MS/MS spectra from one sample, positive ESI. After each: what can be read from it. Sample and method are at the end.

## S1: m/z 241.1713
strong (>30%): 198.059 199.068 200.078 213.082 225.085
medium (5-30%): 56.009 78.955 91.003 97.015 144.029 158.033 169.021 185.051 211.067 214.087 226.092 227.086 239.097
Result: Ion formula probably C16H21N2+. This scan alone may not settle the call. Much of the strong signal is not assigned to this ion. RT 1.7 min.

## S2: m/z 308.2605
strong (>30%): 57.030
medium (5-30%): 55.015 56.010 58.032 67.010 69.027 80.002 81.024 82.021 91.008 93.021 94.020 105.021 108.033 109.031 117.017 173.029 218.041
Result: Ion formula probably C19H34NO2+. This scan alone may not settle the call. Much of the strong signal is not assigned to this ion. RT 1.8 min.

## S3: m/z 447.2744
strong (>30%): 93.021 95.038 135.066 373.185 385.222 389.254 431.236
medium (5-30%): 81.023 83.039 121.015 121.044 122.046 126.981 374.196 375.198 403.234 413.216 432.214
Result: No annotation. RT 2.5 min.

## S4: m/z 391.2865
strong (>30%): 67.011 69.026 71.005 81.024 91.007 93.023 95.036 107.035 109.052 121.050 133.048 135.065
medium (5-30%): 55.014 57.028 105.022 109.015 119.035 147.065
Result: Ion formula probably C24H39O4+. This scan alone may not settle the call. Much of the strong signal is not assigned to this ion. RT 2.6 min.

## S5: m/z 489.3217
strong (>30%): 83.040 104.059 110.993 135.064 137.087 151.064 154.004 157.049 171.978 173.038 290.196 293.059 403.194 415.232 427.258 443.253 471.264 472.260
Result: No annotation. RT 3.3 min.

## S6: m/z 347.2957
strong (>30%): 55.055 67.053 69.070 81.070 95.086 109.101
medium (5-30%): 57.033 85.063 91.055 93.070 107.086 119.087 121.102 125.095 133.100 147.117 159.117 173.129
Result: A weak lead: FA 23:4, C23H38O2, [M+H]+. This scan alone may not settle the call. RT 3.9 min.
Peak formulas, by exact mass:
  55.055: C4H7+
  57.033: C3H5O+
  67.053: C5H7+
  69.070: C5H9+
  81.070: C6H9+
  85.063: C5H9O+
  91.055: C7H7+
  93.070: C7H9+
  95.086: C7H11+
  107.086: C8H11+
  109.101: C8H13+
  119.087: C9H11+
  121.102: C9H13+
  125.095: C8H13O+
  133.100: C10H13+
  147.117: C11H15+
  159.117: C12H15+

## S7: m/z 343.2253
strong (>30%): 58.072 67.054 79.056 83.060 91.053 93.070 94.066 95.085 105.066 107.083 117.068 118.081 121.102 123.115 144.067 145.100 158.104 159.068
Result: Ion formula probably C22H31O3+. Much of the strong signal is not assigned to this ion. RT 4.0 min.

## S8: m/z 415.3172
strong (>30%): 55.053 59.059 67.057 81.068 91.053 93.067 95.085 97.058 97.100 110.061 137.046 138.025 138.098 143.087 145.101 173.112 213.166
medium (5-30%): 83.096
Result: Ion formula probably C27H43O3+. This scan alone may not settle the call. Much of the strong signal is not assigned to this ion. RT 4.0 min.

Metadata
Organism listed for the study: Marine sponges, algae and tunicates
Study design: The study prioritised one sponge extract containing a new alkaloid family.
Method: UPLC-QTOF MS/MS, Agilent 6545
Extract: n-BuOH partition of EtOH extract
Material: marine sponge n-BuOH extract
Dataset: Marine Specimens Lab
MassIVE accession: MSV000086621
